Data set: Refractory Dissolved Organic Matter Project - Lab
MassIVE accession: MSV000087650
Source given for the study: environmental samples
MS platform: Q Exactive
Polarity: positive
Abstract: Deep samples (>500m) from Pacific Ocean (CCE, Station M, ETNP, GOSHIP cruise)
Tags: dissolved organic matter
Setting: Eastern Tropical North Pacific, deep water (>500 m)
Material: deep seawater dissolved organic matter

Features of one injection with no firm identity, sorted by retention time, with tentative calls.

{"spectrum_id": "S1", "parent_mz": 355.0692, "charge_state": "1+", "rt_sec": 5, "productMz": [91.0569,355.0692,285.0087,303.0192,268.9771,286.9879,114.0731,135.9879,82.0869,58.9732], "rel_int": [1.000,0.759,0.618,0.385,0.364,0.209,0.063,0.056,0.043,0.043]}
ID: Likely siloxane background ion. This scan alone may not settle the call. (p = 0.93)

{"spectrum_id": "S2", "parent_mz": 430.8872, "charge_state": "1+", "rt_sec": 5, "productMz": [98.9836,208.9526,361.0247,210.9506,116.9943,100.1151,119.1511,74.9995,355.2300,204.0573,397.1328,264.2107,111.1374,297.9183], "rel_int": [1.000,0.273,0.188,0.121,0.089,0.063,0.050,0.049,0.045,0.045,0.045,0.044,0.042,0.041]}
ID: Likely inorganic or metal-containing ion. (p = 0.80)

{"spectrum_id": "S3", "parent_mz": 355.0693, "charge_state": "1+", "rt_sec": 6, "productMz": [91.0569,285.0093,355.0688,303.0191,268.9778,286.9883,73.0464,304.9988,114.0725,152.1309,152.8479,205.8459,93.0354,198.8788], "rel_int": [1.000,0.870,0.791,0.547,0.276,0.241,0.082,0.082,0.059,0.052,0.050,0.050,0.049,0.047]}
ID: Likely siloxane background ion. This scan alone may not settle the call. (p = 0.93)

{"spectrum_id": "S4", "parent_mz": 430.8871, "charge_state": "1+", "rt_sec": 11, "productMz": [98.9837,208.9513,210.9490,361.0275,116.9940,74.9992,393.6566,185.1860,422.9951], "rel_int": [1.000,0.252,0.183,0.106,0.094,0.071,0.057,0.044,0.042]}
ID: Likely inorganic or metal-containing ion. (p = 0.80)

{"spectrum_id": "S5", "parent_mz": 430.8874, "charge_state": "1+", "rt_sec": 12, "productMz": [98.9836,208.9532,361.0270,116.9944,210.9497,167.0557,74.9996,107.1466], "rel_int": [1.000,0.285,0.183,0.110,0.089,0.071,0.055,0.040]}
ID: Likely inorganic or metal-containing ion. (p = 0.80)

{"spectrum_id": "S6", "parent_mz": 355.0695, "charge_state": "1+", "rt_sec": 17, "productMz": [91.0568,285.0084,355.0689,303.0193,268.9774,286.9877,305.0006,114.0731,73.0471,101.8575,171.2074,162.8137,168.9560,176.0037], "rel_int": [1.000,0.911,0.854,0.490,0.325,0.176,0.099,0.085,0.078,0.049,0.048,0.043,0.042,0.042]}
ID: Likely siloxane background ion. This scan alone may not settle the call. (p = 0.93)

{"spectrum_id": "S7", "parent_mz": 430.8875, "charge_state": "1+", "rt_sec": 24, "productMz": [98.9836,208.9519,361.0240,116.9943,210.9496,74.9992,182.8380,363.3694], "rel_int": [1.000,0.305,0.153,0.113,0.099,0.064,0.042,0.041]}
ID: Likely inorganic or metal-containing ion. (p = 0.80)

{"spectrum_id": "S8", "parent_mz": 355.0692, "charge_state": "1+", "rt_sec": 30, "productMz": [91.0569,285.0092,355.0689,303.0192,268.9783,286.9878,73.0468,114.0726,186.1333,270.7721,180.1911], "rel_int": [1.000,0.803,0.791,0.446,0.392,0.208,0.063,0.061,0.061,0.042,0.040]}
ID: Likely siloxane background ion. This scan alone may not settle the call. (p = 0.93)

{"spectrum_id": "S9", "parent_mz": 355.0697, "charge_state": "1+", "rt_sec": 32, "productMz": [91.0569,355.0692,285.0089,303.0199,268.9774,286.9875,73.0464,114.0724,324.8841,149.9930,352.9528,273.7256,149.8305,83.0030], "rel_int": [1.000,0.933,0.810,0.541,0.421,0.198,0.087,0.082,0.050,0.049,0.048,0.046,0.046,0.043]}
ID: Likely siloxane background ion. This scan alone may not settle the call. (p = 0.93)

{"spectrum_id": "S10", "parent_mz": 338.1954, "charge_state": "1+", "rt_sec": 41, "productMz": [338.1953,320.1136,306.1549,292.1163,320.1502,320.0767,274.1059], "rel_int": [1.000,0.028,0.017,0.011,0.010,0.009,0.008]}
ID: Best ion formula, uncertain: C18H28NO5+. Another ion of the same compound would help confirm this.

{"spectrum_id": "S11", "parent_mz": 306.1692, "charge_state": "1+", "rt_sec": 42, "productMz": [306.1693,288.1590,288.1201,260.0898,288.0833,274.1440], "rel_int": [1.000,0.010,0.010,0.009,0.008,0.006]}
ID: Best ion formula, uncertain: C17H24NO4+. This scan alone may not settle the call.

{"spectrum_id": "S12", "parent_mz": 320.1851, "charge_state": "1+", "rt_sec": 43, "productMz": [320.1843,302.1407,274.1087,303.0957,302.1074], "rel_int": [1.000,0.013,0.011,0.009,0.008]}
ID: Best ion formula, uncertain: C18H26NO4+.

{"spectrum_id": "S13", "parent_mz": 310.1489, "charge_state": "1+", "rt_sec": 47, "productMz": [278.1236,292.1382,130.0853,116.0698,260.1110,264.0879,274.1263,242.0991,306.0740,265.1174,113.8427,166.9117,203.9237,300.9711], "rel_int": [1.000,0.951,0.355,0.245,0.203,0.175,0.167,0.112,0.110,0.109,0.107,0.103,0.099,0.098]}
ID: Ion C12H24NO8+, likely [M+H]+ of C12H23NO8; structure open. (p = 0.93).
Structure candidates for C12H23NO8 [M+H]+, most likely first: COC1OC(CO)C(O)C(O)C1C(O)C1NCC(O)C1O (5%) | COC1OC(CO)C(O)C(C(O)C2NCC(O)C2O)C1O (4%) | COC1OC(CN2CC(O)C(O)C2CO)C(O)C(O)C1O (3%) | none of these (88%)
Assigned peaks: m/z 116.0698 C5H10NO2+ | m/z 130.0853 C6H12NO2+ | m/z 260.1110 C11H18NO6+ | m/z 274.1263 C12H20NO6+ | m/z 292.1382 C12H22NO7+

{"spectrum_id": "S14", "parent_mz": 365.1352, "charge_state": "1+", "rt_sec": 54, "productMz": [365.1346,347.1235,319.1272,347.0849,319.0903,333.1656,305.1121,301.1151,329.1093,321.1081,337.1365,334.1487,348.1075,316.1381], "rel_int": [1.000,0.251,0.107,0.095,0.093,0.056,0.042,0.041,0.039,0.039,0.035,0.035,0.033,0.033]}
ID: Likely metal adduct ion. (p = 0.54)

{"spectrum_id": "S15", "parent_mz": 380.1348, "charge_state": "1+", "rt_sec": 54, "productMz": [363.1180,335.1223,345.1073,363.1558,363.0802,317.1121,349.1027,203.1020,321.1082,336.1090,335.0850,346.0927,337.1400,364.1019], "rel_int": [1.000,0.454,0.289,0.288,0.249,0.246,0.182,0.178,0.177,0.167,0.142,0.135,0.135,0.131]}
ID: Likely metal adduct ion. (p = 0.60)
